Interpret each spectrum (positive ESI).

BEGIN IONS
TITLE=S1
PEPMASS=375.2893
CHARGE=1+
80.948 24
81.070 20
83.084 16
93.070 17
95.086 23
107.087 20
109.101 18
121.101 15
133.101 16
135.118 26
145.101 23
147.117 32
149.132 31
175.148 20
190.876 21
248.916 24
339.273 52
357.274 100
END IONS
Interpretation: The ion is C24H39O3+. Retention 15.1 min. Collision energy 32.

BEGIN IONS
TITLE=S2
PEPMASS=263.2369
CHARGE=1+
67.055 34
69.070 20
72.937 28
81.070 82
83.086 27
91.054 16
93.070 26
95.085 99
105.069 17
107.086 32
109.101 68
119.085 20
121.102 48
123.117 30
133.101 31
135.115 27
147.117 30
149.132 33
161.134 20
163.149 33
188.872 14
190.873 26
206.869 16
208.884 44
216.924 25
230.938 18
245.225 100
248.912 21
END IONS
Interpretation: Fragments with one fitting formula: 163.149 C12H19+, 149.132 C11H17+, 147.117 C11H15+, 133.101 C10H13+, 123.117 C9H15+, 121.102 C9H13+, 119.085 C9H11+, 109.101 C8H13+, 107.086 C8H11+, 95.085 C7H11+, 93.070 C7H9+, 83.086 C6H11+, 81.070 C6H9+, 69.070 C5H9+, 67.055 C5H7+. Retention 15.1 min. Collision energy 32.

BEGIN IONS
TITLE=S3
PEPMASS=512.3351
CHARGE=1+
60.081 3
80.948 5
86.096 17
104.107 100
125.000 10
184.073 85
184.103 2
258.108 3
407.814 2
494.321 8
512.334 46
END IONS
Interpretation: A weak lead: LPC 16:0;O, C24H50NO8P, [M+H]+. Retention 15.1 min. Collision energy 32.
Fragment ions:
  512.334: precursor
  184.073: C5H15NO4P+
  125.000: C2H6O4P+
  104.107: C5H14NO+
  86.096: C5H12N+

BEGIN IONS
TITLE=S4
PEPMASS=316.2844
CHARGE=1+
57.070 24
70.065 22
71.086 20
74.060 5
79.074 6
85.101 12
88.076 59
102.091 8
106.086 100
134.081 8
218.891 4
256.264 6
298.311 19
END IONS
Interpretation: Ion C18H38NO3+, likely [M+H]+ of C18H37NO3; structure open. The spectrum may be mixed. Retention 15.1 min. Collision energy 32.
Fragment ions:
  256.264: C16H34NO+ (C2H4O2 lost)
  134.081: C5H12NO3+ (C13H26 lost)
  106.086: C4H12NO2+
  102.091: C5H12NO+
  88.076: C4H10NO+
  85.101: C6H13+
  74.060: C3H8NO+
  71.086: C5H11+
  70.065: C4H8N+
  57.070: C4H9+
Structure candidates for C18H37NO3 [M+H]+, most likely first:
  N,N-bis(2-hydroxyethyl)tetradecanamide, CCCCCCCCCCCCCC(=O)N(CCO)CCO: 25%
  other: 75%

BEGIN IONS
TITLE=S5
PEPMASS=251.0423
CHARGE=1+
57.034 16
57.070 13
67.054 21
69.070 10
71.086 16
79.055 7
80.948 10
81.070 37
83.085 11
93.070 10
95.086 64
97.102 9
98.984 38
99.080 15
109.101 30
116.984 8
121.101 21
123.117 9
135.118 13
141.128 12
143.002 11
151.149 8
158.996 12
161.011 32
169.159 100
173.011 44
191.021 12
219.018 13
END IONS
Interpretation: Fragments with one fitting formula: 99.080 C6H11O+, 71.086 C5H11+, 69.070 C5H9+, 67.054 C5H7+, 57.070 C4H9+, 57.034 C3H5O+. The spectrum may be mixed. Retention 15.1 min. Collision energy 32.

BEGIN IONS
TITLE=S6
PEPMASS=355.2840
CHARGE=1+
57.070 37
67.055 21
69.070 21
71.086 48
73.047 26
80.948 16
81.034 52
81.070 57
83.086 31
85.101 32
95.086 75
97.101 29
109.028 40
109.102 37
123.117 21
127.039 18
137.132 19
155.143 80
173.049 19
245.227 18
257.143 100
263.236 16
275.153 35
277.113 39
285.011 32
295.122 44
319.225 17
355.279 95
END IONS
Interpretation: Fragments with one fitting formula: 155.143 C10H19O+, 137.132 C10H17+, 127.039 C6H7O3+, 123.117 C9H15+, 109.102 C8H13+, 109.028 C6H5O2+, 97.101 C7H13+, 95.086 C7H11+, 85.101 C6H13+, 83.086 C6H11+, 81.070 C6H9+, 81.034 C5H5O+, 71.086 C5H11+, 69.070 C5H9+, 67.055 C5H7+, 57.070 C4H9+. Retention 15.1 min. Collision energy 32.

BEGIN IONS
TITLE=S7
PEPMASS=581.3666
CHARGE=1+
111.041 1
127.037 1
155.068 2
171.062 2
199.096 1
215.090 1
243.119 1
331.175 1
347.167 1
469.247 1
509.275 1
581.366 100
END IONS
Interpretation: [M+Na]+ of C30H54O9; best candidate, uncertain: Anapoe-X-114, CC(C)(C)CC(C)(C)c1ccc(OCCOCCOCCOCCOCCOCCOCCOCCO)cc1. Retention 15.1 min. Collision energy 32.
Fragment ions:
  581.366: precursor
  347.167: C14H28NaO8+
  331.175: C16H27O7+
  215.090: C8H16NaO5+
  199.096: C10H15O4+
  171.062: C6H12NaO4+
  155.068: C6H12NaO3+
  127.037: C4H8NaO3+
  111.041: C4H8NaO2+
Structure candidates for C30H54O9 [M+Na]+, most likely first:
  Anapoe-X-114, CC(C)(C)CC(C)(C)c1ccc(OCCOCCOCCOCCOCCOCCOCCOCCO)cc1: 64%
  other: 36%

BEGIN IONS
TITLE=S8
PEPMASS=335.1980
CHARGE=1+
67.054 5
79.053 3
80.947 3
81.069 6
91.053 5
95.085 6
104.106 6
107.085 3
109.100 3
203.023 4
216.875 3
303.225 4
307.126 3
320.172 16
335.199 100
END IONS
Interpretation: The ion is C21H28NaO2+. The spectrum may be mixed. Retention 15.1 min. Collision energy 32.

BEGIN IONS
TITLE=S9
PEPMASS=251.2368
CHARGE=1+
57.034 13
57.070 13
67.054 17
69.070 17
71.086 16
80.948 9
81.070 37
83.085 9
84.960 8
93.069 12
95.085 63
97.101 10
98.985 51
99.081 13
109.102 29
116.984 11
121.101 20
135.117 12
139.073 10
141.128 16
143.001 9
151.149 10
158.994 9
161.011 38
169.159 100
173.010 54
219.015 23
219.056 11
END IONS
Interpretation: Fragments with one fitting formula: 169.159 C11H21O+, 141.128 C9H17O+, 135.117 C10H15+, 121.101 C9H13+, 109.102 C8H13+, 99.081 C6H11O+, 97.101 C7H13+, 95.085 C7H11+, 93.069 C7H9+, 83.085 C6H11+, 81.070 C6H9+, 71.086 C5H11+, 69.070 C5H9+, 67.054 C5H7+, 57.070 C4H9+, 57.034 C3H5O+. Retention 15.1 min. Collision energy 32.

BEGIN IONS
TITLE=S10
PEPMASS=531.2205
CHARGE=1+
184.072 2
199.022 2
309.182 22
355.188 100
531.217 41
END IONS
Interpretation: Ion C26H36NaO10+, likely [M+Na]+ of C26H36O10; structure open. Retention 15.1 min. Collision energy 32.
Fragment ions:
  531.217: precursor
  355.188: C20H28NaO4+ (C6H8O6 lost)
  309.182: C19H26NaO2+

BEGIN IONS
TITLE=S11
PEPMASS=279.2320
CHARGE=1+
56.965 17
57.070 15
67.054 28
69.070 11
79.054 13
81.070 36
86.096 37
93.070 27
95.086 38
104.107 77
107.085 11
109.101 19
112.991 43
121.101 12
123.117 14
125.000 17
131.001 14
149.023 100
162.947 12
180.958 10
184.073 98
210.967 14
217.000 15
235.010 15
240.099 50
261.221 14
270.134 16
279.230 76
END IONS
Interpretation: Fragments with one fitting formula: 123.117 C9H15+, 121.101 C9H13+, 109.101 C8H13+, 107.085 C8H11+, 95.086 C7H11+, 93.070 C7H9+, 86.096 C5H12N+, 81.070 C6H9+, 69.070 C5H9+, 67.054 C5H7+, 57.070 C4H9+. The spectrum may be mixed. Retention 15.1 min. Collision energy 32.

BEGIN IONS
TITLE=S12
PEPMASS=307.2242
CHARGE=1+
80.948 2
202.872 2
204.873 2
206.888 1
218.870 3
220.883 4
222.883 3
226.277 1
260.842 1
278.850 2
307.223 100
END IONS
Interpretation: Tentative composition C17H32NaO3+. Another ion of the same compound would help confirm this. Retention 15.1 min. Collision energy 32.

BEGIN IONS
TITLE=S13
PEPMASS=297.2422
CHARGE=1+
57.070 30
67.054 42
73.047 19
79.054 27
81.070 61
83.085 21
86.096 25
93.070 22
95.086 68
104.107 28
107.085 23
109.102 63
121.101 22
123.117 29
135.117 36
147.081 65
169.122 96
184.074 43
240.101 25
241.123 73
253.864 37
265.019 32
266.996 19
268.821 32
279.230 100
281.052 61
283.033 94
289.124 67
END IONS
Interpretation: Fragments with one fitting formula: 169.122 C10H17O2+, 135.117 C10H15+, 123.117 C9H15+, 121.101 C9H13+, 109.102 C8H13+, 107.085 C8H11+, 104.107 C5H14NO+, 95.086 C7H11+, 93.070 C7H9+, 86.096 C5H12N+, 83.085 C6H11+, 81.070 C6H9+, 79.054 C6H7+, 67.054 C5H7+, 57.070 C4H9+. Possible markers: 104.107 (choline). Retention 15.1 min. Collision energy 32.

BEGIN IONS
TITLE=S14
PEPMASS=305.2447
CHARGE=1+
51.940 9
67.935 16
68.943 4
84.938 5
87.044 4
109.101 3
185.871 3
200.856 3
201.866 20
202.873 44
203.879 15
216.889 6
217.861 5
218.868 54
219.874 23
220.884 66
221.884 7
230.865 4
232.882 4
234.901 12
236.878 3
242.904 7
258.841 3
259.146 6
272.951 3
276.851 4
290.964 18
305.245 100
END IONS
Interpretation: The ion is C18H34NaO2+. Another ion of the same compound would help confirm this. Some main peaks are unassigned, so the spectrum may be mixed. The spectrum may be mixed. Retention 15.1 min. Collision energy 32.

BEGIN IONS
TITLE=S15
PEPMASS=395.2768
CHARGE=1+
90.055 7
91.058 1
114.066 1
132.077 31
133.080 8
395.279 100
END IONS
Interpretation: Tentative composition C21H40NaO5+. Another ion of the same compound would help confirm this. Retention 15.1 min. Collision energy 32.

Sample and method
Sample origin: Homo sapiens
MS platform: Thermo Q Exactive HF-X Orbitrap
Material: NIST SRM 1950 blood plasma
Run type: standard
This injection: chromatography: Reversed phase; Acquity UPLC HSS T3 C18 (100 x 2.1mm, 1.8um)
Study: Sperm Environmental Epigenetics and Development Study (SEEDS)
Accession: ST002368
